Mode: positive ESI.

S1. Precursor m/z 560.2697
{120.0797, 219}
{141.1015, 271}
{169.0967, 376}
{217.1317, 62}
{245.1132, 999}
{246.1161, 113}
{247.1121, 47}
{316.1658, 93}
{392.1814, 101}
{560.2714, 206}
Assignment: [M+H]+ of C27H37N5O8; probably CC(N)C(=O)N1CCCC1C(=O)NC(Cc1ccccc1)C(=O)N1CCCC1C(=O)NC(CCC(=O)O)C(=O)O or a near isomer. Likely class: Polypeptides. RT 266 s.
Peak formulas, by exact mass: 560.2714 C27H38N5O8+ precursor; 247.1121 C18H15O+; 217.1317 C13H17N2O+; 169.0967 C8H13N2O2+; 141.1015 C7H13N2O+
Candidates for C27H37N5O8 [M+H]+, with the chance of each: CC(N)C(=O)N1CCCC1C(=O)NC(Cc1ccccc1)C(=O)N1CCCC1C(=O)NC(CCC(=O)O)C(=O)O (76%); not listed (24%)

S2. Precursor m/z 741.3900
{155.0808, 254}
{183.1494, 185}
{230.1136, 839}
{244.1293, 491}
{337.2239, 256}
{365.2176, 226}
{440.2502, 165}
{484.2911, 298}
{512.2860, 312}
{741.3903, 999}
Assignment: Tentatively CCC(C)C(NC(=O)C1CCCN1C(=O)CNC(=O)C1CCCN1C(=O)C(N)Cc1ccccc1)C(=O)N1CCCC1C(=O)NC(CC(N)=O)C(=O)O or a related isomer (C36H52N8O9, [M+H]+). RT 302 s.
Peak formulas, by exact mass: 741.3903 C36H53N8O9+ precursor; 183.1494 C10H19N2O+; 155.0808 C7H11N2O2+
Candidates for C36H52N8O9 [M+H]+, with the chance of each: CCC(C)C(NC(=O)C1CCCN1C(=O)CNC(=O)C1CCCN1C(=O)C(N)Cc1ccccc1)C(=O)N1CCCC1C(=O)NC(CC(N)=O)C(=O)O (15%); not listed (85%)

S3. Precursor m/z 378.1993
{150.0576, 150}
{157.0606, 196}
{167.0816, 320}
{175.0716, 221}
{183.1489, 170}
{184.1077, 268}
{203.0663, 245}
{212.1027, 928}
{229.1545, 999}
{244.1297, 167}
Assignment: Best ion formula, uncertain: C19H28N3O5+. This scan alone may not settle the call. RT 301 s.
Peak formulas, by exact mass: 229.1545 C11H21N2O3+; 212.1027 C9H14N3O3+; 203.0663 C7H11N2O5+; 184.1077 C8H14N3O2+; 183.1489 C10H19N2O+; 175.0716 C6H11N2O4+; 167.0816 C8H11N2O2+; 157.0606 C6H9N2O3+

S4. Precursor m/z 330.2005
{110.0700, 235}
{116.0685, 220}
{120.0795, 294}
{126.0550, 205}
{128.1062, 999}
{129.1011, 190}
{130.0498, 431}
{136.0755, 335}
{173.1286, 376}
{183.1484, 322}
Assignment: Best ion formula, uncertain: C15H28N3O5+. This scan alone may not settle the call. RT 283 s.
Peak formulas, by exact mass: 183.1484 C10H19N2O+; 173.1286 C8H17N2O2+; 136.0755 C8H10NO+; 130.0498 C5H8NO3+; 129.1011 C6H13N2O+; 128.1062 C7H14NO+; 126.0550 C6H8NO2+; 116.0685 C5H10NO2+; 110.0700 C5H8N3+

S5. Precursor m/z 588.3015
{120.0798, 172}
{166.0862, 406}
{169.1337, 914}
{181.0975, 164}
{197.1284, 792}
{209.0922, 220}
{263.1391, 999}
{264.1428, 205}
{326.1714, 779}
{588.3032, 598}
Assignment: Ion C29H42N5O8+, likely [M+H]+ of C29H41N5O8; structure open. This scan alone may not settle the call. RT 296 s.
Peak formulas, by exact mass: 588.3032 C29H42N5O8+ precursor; 209.0922 C10H13N2O3+; 197.1284 C10H17N2O2+; 181.0975 C9H13N2O2+; 169.1337 C9H17N2O+; 166.0862 C9H12NO2+
Candidates for C29H41N5O8 [M+H]+, with the chance of each: CC(C)C(NC(=O)C1CCCN1)C(=O)NC(CCC(=O)O)C(=O)N1CCCC1C(=O)NC(Cc1ccccc1)C(=O)O (44%); not listed (56%)

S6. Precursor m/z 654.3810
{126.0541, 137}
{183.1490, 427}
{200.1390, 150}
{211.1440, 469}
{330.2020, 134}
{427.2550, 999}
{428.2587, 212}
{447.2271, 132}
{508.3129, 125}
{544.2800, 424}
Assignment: Tentatively CCC(C)C(NC(=O)C(N)CC(N)=O)C(=O)N1CCCC1C(=O)N1CCCC1C(=O)NC(CC(C)C)C(=O)NC(C(=O)O)C(C)O or a related isomer (C30H51N7O9, [M+H]+). Likely class: Polypeptides. RT 293 s.
Peak formulas, by exact mass: 508.3129 C25H42N5O6+; 211.1440 C11H19N2O2+; 200.1390 C9H18N3O2+; 183.1490 C10H19N2O+; 126.0541 C6H8NO2+
Candidates for C30H51N7O9 [M+H]+, with the chance of each: CCC(C)C(NC(=O)C(N)CC(N)=O)C(=O)N1CCCC1C(=O)N1CCCC1C(=O)NC(CC(C)C)C(=O)NC(C(=O)O)C(C)O (37%); CC(C)CC(NC(=O)C1CCCN1C(=O)C1CCCN1C(=O)C(CC(C)C)NC(=O)C(N)CC(N)=O)C(=O)NC(C(=O)O)C(C)O (6%); not listed (57%)

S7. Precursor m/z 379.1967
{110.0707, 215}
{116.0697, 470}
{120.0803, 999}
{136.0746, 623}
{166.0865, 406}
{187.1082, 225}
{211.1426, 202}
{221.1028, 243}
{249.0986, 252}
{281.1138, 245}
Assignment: Fragments with one fitting formula: 116.0697 C5H10NO2+. RT 256 s.

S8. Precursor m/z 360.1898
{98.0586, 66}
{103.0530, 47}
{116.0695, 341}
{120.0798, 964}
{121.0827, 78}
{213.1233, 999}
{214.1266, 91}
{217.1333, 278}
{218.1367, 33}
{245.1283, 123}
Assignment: [M+H]+ of C19H25N3O4; probably Phe-Pro-Pro, NC(Cc1ccccc1)C(=O)N1CCCC1C(=O)N1CCCC1C(=O)O or a near isomer. Likely class: Polypeptides. RT 268 s.
Peak formulas, by exact mass: 245.1283 C14H17N2O2+; 217.1333 C13H17N2O+; 213.1233 C10H17N2O3+; 116.0695 C5H10NO2+; 103.0530 C8H7+; 98.0586 C5H8NO+
Candidates for C19H25N3O4 [M+H]+, with the chance of each: Phe-Pro-Pro, NC(Cc1ccccc1)C(=O)N1CCCC1C(=O)N1CCCC1C(=O)O (76%); not listed (24%)

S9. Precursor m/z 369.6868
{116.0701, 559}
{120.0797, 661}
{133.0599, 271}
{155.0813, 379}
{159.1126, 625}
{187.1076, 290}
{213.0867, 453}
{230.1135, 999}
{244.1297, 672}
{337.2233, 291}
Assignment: Fragments with one fitting formula: 116.0701 C5H10NO2+. RT 301 s.

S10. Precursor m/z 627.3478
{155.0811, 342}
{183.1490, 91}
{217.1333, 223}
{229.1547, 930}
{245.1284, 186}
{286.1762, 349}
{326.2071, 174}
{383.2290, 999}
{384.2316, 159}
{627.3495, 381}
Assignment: Ion C32H47N6O7+, likely [M+H]+ of C32H46N6O7; structure open. Likely class: Polypeptides. This scan alone may not settle the call. RT 322 s.
Peak formulas, by exact mass: 627.3495 C32H47N6O7+ precursor; 217.1333 C13H17N2O+; 183.1490 C10H19N2O+; 155.0811 C7H11N2O2+
Candidates for C32H46N6O7 [M+H]+, with the chance of each: Isoleucine, L-prolyl-phenylalanyl-prolylglycyl-prolyl-, CCC(C)C(NC(=O)C1CCCN1C(=O)CNC(=O)C1CCCN1C(=O)C(Cc1ccccc1)NC(=O)C1CCCN1)C(=O)O (18%); CC(C)CC(NC(=O)C1CCCN1C(=O)CNC(=O)C1CCCN1C(=O)C(N)Cc1ccccc1)C(=O)N1CCCC1C(=O)O (in silico) (4%); not listed (78%)

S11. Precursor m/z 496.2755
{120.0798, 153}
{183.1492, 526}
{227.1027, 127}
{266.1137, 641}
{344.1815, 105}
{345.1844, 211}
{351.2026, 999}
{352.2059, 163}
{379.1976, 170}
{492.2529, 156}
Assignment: Ion C23H38N5O7+, likely [M+H]+ of C23H37N5O7; structure open. Likely class: Polypeptides. This scan alone may not settle the call. RT 295 s.
Peak formulas, by exact mass: 379.1976 C18H27N4O5+; 183.1492 C10H19N2O+
Candidates for C23H37N5O7 [M+H]+, with the chance of each: CCC(C)C(NC(=O)C1CCCN1C(=O)CNC(=O)C1CCC(=O)N1)C(=O)NC(C(=O)O)C(C)C (in silico) (12%); CC(C)CC(NC(=O)C1CCCN1C(=O)CNC(=O)C1CCC(=O)N1)C(=O)NC(C(=O)O)C(C)C (in silico) (3%); not listed (85%)

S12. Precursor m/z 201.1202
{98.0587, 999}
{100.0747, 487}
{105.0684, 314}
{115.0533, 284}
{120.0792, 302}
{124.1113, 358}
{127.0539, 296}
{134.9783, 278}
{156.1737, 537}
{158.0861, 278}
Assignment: The ion is C9H17N2O3+. Possibly formed in the source. RT 265 s.

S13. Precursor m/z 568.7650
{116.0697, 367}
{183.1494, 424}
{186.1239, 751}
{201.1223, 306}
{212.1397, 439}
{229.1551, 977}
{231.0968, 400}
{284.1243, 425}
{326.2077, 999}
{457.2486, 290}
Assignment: Fragments with one fitting formula: 116.0697 C5H10NO2+. RT 324 s.

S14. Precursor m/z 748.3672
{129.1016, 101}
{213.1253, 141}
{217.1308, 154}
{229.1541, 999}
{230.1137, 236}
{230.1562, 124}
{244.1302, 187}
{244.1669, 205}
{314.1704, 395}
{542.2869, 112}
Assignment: Best ion formula, uncertain: C35H54N7O9S+. This scan alone may not settle the call. RT 282 s.
Peak formulas, by exact mass: 229.1541 C11H21N2O3+; 213.1253 C15H17O+; 129.1016 C6H13N2O+
Candidates for C35H53N7O9S [M+H]+, with the chance of each: CSCCC(NC(=O)C(N)CCC(=O)O)C(=O)N1CCCC1C(=O)NC(Cc1ccccc1)C(=O)N1CCCC1C(=O)NC(CCCCN)C(=O)O (24%); CSCCC(N)C(=O)NC(CCC(=O)O)C(=O)N1CCCC1C(=O)NC(Cc1ccccc1)C(=O)N1CCCC1C(=O)NC(CCCCN)C(=O)O (in silico) (3%); not listed (73%)

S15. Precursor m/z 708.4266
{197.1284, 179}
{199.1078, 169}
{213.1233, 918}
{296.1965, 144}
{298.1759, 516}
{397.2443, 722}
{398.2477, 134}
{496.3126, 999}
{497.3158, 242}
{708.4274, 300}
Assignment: [M+H]+ of C34H57N7O9; probably CC(C)C(NC(=O)C(NC(=O)C1CCCN1C(=O)C(N)C(C)O)C(C)C)C(=O)NC(C(=O)N1CCCC1C(=O)N1CCCC1C(=O)O)C(C)C or a near isomer. Likely class: Polypeptides. RT 284 s.
Peak formulas, by exact mass: 708.4274 C34H58N7O9+ precursor; 213.1233 C10H17N2O3+; 199.1078 C9H15N2O3+; 197.1284 C10H17N2O2+
Candidates for C34H57N7O9 [M+H]+, with the chance of each: CC(C)C(NC(=O)C(NC(=O)C1CCCN1C(=O)C(N)C(C)O)C(C)C)C(=O)NC(C(=O)N1CCCC1C(=O)N1CCCC1C(=O)O)C(C)C (79%); not listed (21%)

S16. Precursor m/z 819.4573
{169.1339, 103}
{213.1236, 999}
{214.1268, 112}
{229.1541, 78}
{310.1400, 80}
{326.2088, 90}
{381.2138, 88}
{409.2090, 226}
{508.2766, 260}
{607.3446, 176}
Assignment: Best ion formula, uncertain: C39H63N8O11+. RT 318 s.
Peak formulas, by exact mass: 229.1541 C11H21N2O3+; 169.1339 C9H17N2O+

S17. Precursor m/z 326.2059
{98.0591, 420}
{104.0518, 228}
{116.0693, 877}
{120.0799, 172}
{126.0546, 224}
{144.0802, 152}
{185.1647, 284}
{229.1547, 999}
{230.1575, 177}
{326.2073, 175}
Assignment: Best ion formula, uncertain: C16H28N3O4+. This scan alone may not settle the call. RT 297 s.
Peak formulas, by exact mass: 326.2073 C16H28N3O4+ precursor; 229.1547 C11H21N2O3+ loss of C5H7NO; 185.1647 C10H21N2O+; 144.0802 C10H10N+; 126.0546 C6H8NO2+; 116.0693 C5H10NO2+; 98.0591 C5H8NO+

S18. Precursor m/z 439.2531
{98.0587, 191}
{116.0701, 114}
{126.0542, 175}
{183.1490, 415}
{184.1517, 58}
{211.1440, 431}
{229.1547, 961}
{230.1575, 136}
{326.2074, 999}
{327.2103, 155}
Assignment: Ion C21H35N4O6+, likely [M+H]+ of C21H34N4O6; structure open. This scan alone may not settle the call. RT 315 s.
Peak formulas, by exact mass: 326.2074 C16H28N3O4+; 211.1440 C11H19N2O2+; 183.1490 C10H19N2O+; 126.0542 C6H8NO2+; 116.0701 C5H10NO2+; 98.0587 C5H8NO+

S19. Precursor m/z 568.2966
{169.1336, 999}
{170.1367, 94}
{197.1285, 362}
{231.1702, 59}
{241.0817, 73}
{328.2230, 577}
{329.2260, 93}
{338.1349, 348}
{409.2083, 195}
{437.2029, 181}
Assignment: Ion C26H42N5O9+, likely [M+H]+ of C26H41N5O9; structure open. Likely class: Polypeptides. RT 307 s.
Peak formulas, by exact mass: 338.1349 C15H20N3O6+; 197.1285 C10H17N2O2+; 169.1336 C9H17N2O+

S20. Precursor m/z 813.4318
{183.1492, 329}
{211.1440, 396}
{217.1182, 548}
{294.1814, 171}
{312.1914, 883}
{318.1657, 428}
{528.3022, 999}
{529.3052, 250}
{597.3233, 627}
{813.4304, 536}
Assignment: Ion C36H61N8O13+, likely [M+H]+ of C36H60N8O13; structure open. RT 273 s.
Peak formulas, by exact mass: 813.4304 C36H61N8O13+ precursor; 211.1440 C11H19N2O2+; 183.1492 C10H19N2O+

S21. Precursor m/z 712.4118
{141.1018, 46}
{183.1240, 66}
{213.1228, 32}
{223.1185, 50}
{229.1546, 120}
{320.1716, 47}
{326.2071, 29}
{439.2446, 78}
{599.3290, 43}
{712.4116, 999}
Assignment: Best ion formula, uncertain: C35H54N9O7+. RT 326 s.
Peak formulas, by exact mass: 712.4116 C35H54N9O7+ precursor; 229.1546 C11H21N2O3+; 213.1228 C10H17N2O3+; 183.1240 C8H15N4O+; 141.1018 C7H13N2O+

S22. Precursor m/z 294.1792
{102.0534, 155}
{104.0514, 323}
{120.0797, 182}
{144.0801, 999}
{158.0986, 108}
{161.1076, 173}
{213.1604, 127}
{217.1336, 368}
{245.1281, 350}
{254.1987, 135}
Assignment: Fragments with one fitting formula: 102.0534 C4H8NO2+. Formula candidates: C15H24N3O3+ (score 0.32, explains 77%). RT 310 s.

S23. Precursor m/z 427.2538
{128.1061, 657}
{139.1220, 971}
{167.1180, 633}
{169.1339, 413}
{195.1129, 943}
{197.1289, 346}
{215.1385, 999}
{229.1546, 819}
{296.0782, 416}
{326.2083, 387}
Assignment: Best ion formula, uncertain: C20H35N4O6+. This scan alone may not settle the call. RT 272 s.
Peak formulas, by exact mass: 215.1385 C10H19N2O3+; 197.1289 C10H17N2O2+; 195.1129 C10H15N2O2+; 169.1339 C9H17N2O+; 167.1180 C9H15N2O+; 139.1220 C8H15N2+; 128.1061 C7H14NO+

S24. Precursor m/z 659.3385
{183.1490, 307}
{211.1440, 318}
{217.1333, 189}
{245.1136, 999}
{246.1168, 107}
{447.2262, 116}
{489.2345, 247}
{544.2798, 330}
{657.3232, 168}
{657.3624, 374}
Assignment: [M+H]+ of C32H46N6O9; probably CC(NC(=O)C(N)C(C)C)C(=O)N1CCCC1C(=O)NC(Cc1ccccc1)C(=O)N1CCCC1C(=O)NC(CCC(=O)O)C(=O)O or a near isomer. Likely class: Carboxylic acids and derivatives. This scan alone may not settle the call. RT 290 s.
Peak formulas, by exact mass: 217.1333 C13H17N2O+; 211.1440 C11H19N2O2+; 183.1490 C10H19N2O+
Candidates for C32H46N6O9 [M+H]+, with the chance of each: CC(NC(=O)C(N)C(C)C)C(=O)N1CCCC1C(=O)NC(Cc1ccccc1)C(=O)N1CCCC1C(=O)NC(CCC(=O)O)C(=O)O (71%); not listed (29%)

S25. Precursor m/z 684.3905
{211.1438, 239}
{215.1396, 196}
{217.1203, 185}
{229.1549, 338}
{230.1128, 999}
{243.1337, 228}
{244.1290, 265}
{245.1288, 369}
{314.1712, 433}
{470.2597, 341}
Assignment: Unassigned. RT 278 s.

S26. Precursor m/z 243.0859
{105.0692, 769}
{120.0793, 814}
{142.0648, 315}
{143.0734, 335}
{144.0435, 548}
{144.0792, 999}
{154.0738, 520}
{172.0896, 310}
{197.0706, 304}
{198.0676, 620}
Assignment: The ion is C12H11N4O2+. This scan alone may not settle the call. RT 319 s.

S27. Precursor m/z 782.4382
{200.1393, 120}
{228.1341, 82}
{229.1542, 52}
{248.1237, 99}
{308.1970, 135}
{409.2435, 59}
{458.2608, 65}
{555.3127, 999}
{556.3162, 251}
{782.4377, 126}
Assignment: Tentatively CCC(C)C(NC(=O)C(N)CC(N)=O)C(=O)N1CCCC1C(=O)N1CCCC1C(=O)NC(CC(C)C)C(=O)NC(C(=O)NC(CCC(N)=O)C(=O)O)C(C)O or a related isomer (C35H59N9O11, [M+H]+). Likely class: Polypeptides. RT 280 s.
Peak formulas, by exact mass: 782.4377 C35H60N9O11+ precursor; 229.1542 C11H21N2O3+; 228.1341 C10H18N3O3+; 200.1393 C9H18N3O2+
Candidates for C35H59N9O11 [M+H]+, with the chance of each: CCC(C)C(NC(=O)C(N)CC(N)=O)C(=O)N1CCCC1C(=O)N1CCCC1C(=O)NC(CC(C)C)C(=O)NC(C(=O)NC(CCC(N)=O)C(=O)O)C(C)O (26%); not listed (74%)

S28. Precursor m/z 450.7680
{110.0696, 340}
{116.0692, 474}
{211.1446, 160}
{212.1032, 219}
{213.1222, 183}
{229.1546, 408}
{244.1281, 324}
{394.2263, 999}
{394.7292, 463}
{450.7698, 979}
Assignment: Fragments with one fitting formula: 116.0692 C5H10NO2+. RT 304 s.

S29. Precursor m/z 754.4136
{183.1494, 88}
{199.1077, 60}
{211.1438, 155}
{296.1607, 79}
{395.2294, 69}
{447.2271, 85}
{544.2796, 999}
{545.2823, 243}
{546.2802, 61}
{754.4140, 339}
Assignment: Ion C35H60N7O9S+, likely [M+H]+ of C35H59N7O9S; structure open. RT 314 s.
Peak formulas, by exact mass: 754.4140 C35H60N7O9S+ precursor; 211.1438 C11H19N2O2+; 199.1077 C9H15N2O3+; 183.1494 C10H19N2O+
Candidates for C35H59N7O9S [M+H]+, with the chance of each: CCC(C)C(NC(=O)C1CCCN1)C(=O)N1CCCC1C(=O)N1CCCC1C(=O)NC(C(=O)NC(C(=O)NC(CCSC)C(=O)O)C(C)C)C(C)O (in silico) (11%); not listed (89%)

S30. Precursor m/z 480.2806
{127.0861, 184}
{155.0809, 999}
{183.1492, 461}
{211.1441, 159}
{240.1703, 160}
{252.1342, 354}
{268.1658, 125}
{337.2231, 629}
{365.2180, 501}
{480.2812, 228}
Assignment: Tentatively CCC(C)C(NC(=O)C1CCCN1C(=O)CNC(=O)C1CCCN1)C(=O)N1CCCC1C(=O)O or a related isomer (C23H37N5O6, [M+H]+). Likely class: Polypeptides. RT 269 s.
Peak formulas, by exact mass: 480.2812 C23H38N5O6+ precursor; 365.2180 C18H29N4O4+; 240.1703 C12H22N3O2+; 211.1441 C11H19N2O2+; 183.1492 C10H19N2O+; 155.0809 C7H11N2O2+; 127.0861 C6H11N2O+
Candidates for C23H37N5O6 [M+H]+, with the chance of each: CCC(C)C(NC(=O)C1CCCN1C(=O)CNC(=O)C1CCCN1)C(=O)N1CCCC1C(=O)O (35%); CC(C)CC(NC(=O)C1CCCN1C(=O)CNC(=O)C1CCCN1)C(=O)N1CCCC1C(=O)O (in silico) (4%); not listed (61%)

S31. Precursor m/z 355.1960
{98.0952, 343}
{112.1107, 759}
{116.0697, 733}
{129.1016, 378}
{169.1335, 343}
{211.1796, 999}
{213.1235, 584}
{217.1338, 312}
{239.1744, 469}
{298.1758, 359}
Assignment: Best ion formula, uncertain: C21H27N2O3+. This scan alone may not settle the call. RT 302 s.
Peak formulas, by exact mass: 298.1758 C19H24NO2+ loss of C2H3NO; 239.1744 C13H23N2O2+; 217.1338 C13H17N2O+; 213.1235 C10H17N2O3+; 169.1335 C9H17N2O+; 129.1016 C6H13N2O+; 116.0697 C5H10NO2+; 112.1107 C7H14N+; 98.0952 C6H12N+

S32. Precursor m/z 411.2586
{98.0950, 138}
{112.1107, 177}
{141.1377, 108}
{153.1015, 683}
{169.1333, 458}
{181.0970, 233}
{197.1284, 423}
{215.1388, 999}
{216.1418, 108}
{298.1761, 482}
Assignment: Ion C20H35N4O5+, likely [M+H]+ of C20H34N4O5; structure open. RT 268 s.
Peak formulas, by exact mass: 215.1388 C10H19N2O3+; 197.1284 C10H17N2O2+; 181.0970 C9H13N2O2+; 169.1333 C9H17N2O+; 153.1015 C8H13N2O+; 141.1377 C8H17N2+; 112.1107 C7H14N+; 98.0950 C6H12N+

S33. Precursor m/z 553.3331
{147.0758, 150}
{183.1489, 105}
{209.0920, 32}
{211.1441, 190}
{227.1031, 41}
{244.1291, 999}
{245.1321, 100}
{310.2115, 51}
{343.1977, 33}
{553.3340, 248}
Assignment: Tentatively CC(C)CC(N)C(=O)N1CCCC1C(=O)NC(C(=O)N1CCCC1C(=O)NC(CCC(N)=O)C(=O)O)C(C)C or a related isomer (C26H44N6O7, [M+H]+). RT 257 s.
Peak formulas, by exact mass: 553.3340 C26H45N6O7+ precursor; 211.1441 C11H19N2O2+; 183.1489 C10H19N2O+; 147.0758 C5H11N2O3+
Candidates for C26H44N6O7 [M+H]+, with the chance of each: CC(C)CC(N)C(=O)N1CCCC1C(=O)NC(C(=O)N1CCCC1C(=O)NC(CCC(N)=O)C(=O)O)C(C)C (54%); CCC(C)C(N)C(=O)N1CCCC1C(=O)NC(C(=O)N1CCCC1C(=O)NC(CCC(N)=O)C(=O)O)C(C)C (in silico) (7%); not listed (39%)

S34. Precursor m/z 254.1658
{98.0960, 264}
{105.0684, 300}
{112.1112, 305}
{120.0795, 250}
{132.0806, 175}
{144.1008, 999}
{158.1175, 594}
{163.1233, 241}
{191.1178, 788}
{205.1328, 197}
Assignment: Fragments with one fitting formula: 112.1112 C7H14N+, 98.0960 C6H12N+. RT 292 s.

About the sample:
Organism or sample type: Photorhabdus or Xenorhabdus
Instrument: impact
Preparation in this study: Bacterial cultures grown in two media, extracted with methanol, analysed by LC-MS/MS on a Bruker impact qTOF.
Material: bacterial culture extract
Extract: methanol
Method: Bruker impact qTOF LC-MS/MS
Title: PhotoXeno Thai screen
MassIVE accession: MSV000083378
